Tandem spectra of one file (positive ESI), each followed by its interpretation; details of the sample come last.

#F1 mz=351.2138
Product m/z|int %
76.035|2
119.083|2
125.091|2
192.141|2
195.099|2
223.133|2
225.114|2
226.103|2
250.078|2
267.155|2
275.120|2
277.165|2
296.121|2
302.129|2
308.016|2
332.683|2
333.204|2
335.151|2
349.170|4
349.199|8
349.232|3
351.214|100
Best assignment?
Ion formula probably C20H31O5+. This scan alone may not settle the call. It comes off at 3.6 min.

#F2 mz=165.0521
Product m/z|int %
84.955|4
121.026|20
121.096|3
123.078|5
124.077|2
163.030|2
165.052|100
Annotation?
Ion C7H10NaO3+, likely [M+Na]+ of C7H10O3; structure open. This scan alone may not settle the call. It comes off at 3.7 min.
Candidates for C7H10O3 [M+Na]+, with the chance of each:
0.21 5-Ethyl-3-hydroxy-4-methyl-2(5H)-furanone, (+)-, CCC1OC(=O)C(O)=C1C
0.79 none of these

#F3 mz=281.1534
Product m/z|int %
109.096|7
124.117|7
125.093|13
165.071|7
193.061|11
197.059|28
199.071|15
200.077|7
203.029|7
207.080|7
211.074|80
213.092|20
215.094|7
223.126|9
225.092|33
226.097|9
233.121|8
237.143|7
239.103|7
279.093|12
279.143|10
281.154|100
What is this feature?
Ion C19H21O2+, likely [M+H]+ of C19H20O2; structure open. It comes off at 3.6 min.
Candidates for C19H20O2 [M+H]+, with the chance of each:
0.33 4-O-Methylhonokiol, C=CCc1ccc(O)c(-c2ccc(OC)c(CC=C)c2)c1
0.08 6-prop-2-enoxy-1,5-bis(prop-2-enyl)naphthalen-2-ol, C=CCOc1ccc2c(CC=C)c(O)ccc2c1CC=C
0.07 4-(4-methoxy-2-prop-2-enylphenyl)-2-prop-2-enylphenol, C=CCc1cc(-c2ccc(OC)cc2CC=C)ccc1O
0.06 4-(4-methoxy-3-prop-2-enylphenyl)-2-prop-2-enylphenol, C=CCc1cc(-c2ccc(OC)c(CC=C)c2)ccc1O
0.04 2-(4-methoxy-3-prop-2-enylphenyl)-6-prop-2-enylphenol, C=CCc1cc(-c2cccc(CC=C)c2O)ccc1OC
0.42 none of these
Assigned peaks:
165.071 C13H9+ (C6H12O2 lost)
197.059 C13H9O2+ (C6H12 lost)
207.080 C15H11O+ (C4H10O lost)
211.074 C14H11O2+ (C5H10 lost)
213.092 C14H13O2+ (C5H8 lost)
225.092 C15H13O2+ (C4H8 lost)
239.103 C16H15O2+ (C3H6 lost)
281.154 C19H21O2+ precursor

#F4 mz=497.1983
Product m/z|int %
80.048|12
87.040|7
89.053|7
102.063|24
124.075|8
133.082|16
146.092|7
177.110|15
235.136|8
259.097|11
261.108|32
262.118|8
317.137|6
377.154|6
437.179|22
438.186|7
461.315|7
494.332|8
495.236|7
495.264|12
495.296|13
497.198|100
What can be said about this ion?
Ion formula probably C22H34NaO11+. This scan alone may not settle the call. It comes off at 3.5 min.

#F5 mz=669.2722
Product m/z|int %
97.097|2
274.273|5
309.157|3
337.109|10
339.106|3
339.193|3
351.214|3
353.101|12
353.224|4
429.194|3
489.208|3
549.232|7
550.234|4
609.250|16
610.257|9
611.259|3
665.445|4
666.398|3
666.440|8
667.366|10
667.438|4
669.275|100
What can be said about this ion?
Mass differences fit C2H4O2 to 609.250, C6H12O6 to 489.208. No confident formula. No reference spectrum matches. It comes off at 3.8 min.

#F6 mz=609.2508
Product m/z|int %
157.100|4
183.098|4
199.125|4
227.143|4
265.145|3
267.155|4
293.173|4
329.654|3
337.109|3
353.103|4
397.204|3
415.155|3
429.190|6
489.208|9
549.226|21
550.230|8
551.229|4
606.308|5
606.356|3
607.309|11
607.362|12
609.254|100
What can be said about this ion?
Ion formula probably C28H42NaO13+. It comes off at 3.7 min.
Candidates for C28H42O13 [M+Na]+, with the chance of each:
0.10 Taxumairol O, CC(=O)OC1CC2(O)C(O)C3C(O)(CO)C(O)CC(OC(C)=O)C3(C)C(OC(C)=O)C(OC(C)=O)C(=C1C)C2(C)C
0.90 none of these
Assigned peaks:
157.100 C12H13+
183.098 C8H16NaO3+
227.143 C16H19O+
267.155 C13H24NaO4+
397.204 C17H33O10+
429.190 C22H30NaO7+ (C6H12O6 lost)
549.226 C26H38NaO11+ (C2H4O2 lost)
609.254 C28H42NaO13+ precursor

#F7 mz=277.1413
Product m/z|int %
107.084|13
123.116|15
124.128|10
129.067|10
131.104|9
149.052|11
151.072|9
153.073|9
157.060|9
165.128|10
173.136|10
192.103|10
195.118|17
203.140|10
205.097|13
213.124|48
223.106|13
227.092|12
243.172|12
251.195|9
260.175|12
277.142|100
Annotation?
Ion formula probably C16H21O4+. This scan alone may not settle the call. It comes off at 3.7 min.

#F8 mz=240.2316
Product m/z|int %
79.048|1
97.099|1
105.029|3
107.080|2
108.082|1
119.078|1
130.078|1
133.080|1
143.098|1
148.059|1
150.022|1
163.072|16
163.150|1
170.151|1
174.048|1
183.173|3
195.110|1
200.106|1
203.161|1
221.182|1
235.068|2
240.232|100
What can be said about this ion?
Ion formula probably C15H30NO+. Possibly formed in the source. It comes off at 3.7 min.

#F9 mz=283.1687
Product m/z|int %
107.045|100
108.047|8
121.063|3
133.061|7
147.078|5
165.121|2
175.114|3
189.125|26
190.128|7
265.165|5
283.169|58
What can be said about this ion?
Ion formula probably C19H23O2+. This scan alone may not settle the call. Some main peaks are unassigned, so the spectrum may be mixed. It comes off at 3.5 min.

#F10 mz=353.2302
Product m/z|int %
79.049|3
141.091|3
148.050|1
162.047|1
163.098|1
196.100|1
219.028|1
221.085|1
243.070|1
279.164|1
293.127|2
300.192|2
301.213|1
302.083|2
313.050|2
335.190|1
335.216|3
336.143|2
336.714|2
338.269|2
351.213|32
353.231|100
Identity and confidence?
Ion formula probably C20H33O5+. This ion alone may not settle the call. It comes off at 3.6 min.

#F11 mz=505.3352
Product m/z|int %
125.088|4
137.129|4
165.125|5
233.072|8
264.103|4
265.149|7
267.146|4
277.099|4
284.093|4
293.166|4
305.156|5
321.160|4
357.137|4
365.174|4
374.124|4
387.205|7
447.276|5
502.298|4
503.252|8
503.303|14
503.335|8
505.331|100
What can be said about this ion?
Ion formula probably C24H50NaO9+. This ion alone may not settle the call. It comes off at 3.6 min.

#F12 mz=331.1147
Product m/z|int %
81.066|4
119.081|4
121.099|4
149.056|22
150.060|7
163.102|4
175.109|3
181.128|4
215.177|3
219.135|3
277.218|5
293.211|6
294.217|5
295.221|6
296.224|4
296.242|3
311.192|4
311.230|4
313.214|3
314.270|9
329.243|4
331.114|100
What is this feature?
Ion formula probably C16H20NaO6+. It comes off at 3.5 min.

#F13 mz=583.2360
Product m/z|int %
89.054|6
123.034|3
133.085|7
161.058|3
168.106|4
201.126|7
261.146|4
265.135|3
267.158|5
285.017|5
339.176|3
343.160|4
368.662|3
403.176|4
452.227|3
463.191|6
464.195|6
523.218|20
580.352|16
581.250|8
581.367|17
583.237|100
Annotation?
Ion formula probably C26H40NaO13+. This scan alone may not settle the call. It comes off at 3.6 min.
Assigned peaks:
133.085 C6H13O3+
161.058 C10H9O2+
343.160 C13H27O10+
403.176 C15H31O12+ (C11H9NaO lost)
523.218 C26H35O11+ (H5NaO2 lost)
583.237 C26H40NaO13+ precursor

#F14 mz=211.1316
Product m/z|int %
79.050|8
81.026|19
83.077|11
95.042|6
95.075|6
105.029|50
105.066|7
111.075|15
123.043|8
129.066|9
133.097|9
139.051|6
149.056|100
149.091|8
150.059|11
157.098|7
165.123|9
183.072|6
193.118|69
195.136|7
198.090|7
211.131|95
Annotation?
The ion is C12H19O3+. This scan alone may not settle the call. Some main peaks are unassigned, so the spectrum may be mixed. It comes off at 3.6 min.

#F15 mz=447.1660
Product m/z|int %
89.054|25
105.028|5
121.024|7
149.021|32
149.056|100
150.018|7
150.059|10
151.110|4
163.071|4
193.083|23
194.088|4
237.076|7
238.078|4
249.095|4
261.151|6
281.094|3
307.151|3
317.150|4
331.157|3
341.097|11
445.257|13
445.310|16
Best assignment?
Ion formula probably C23H27O9+. This scan alone may not settle the call. Some main peaks are unassigned, so the spectrum may be mixed. It comes off at 3.7 min.

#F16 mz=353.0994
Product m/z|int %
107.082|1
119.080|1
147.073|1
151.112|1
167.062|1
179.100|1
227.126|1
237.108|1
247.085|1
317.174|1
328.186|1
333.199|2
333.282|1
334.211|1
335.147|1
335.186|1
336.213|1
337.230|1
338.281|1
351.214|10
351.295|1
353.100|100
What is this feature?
The ion is C18H18NaO6+. This ion alone may not settle the call. It comes off at 3.7 min.

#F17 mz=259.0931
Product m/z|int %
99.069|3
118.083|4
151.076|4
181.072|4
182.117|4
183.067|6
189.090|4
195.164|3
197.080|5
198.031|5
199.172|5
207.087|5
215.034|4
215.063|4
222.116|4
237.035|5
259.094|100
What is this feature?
Ion formula probably C13H16NaO4+. This scan alone may not settle the call. It comes off at 3.5 min.

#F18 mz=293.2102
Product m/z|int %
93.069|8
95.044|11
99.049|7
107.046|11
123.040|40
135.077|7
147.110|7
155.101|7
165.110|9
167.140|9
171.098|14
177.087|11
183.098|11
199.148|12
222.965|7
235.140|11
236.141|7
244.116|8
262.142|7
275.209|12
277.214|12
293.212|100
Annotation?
Ion formula probably C18H29O3+. This scan alone may not settle the call. It comes off at 3.6 min.

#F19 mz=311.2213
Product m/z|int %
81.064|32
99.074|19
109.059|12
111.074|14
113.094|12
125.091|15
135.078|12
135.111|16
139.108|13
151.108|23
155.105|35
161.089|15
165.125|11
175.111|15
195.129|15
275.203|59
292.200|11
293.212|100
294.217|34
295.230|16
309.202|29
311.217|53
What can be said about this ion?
The ion is C18H31O4+. It comes off at 3.6 min.

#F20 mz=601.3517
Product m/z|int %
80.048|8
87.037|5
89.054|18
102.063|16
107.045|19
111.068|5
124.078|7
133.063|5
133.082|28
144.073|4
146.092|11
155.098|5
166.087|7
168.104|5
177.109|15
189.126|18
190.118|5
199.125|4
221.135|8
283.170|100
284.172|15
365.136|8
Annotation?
Ion formula probably C38H49O6+. This scan alone may not settle the call. It comes off at 3.5 min.
Assigned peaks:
133.063 C9H9O+
189.126 C13H17O+
221.135 C10H21O5+
283.170 C19H23O2+
365.136 C22H21O5+

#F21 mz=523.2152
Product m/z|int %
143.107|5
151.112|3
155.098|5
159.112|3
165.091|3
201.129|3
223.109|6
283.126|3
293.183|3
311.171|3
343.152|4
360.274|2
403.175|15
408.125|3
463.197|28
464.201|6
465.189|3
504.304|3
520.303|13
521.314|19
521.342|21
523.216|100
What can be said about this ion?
Ion formula probably C24H36NaO11+. This scan alone may not settle the call. It comes off at 3.6 min.

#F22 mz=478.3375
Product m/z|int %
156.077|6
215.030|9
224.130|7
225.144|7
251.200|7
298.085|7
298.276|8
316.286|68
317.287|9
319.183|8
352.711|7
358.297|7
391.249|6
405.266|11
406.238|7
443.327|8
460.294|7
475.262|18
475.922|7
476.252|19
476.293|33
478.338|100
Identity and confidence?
A weak lead: HexCer 18:0;O2, C24H47NO8, [M+H]+. It comes off at 3.8 min.

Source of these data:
Organism: Homo sapiens
Mass spectrometer: maXis
Clinical group: healthy
Material: skin
Study: DrugMetabolism
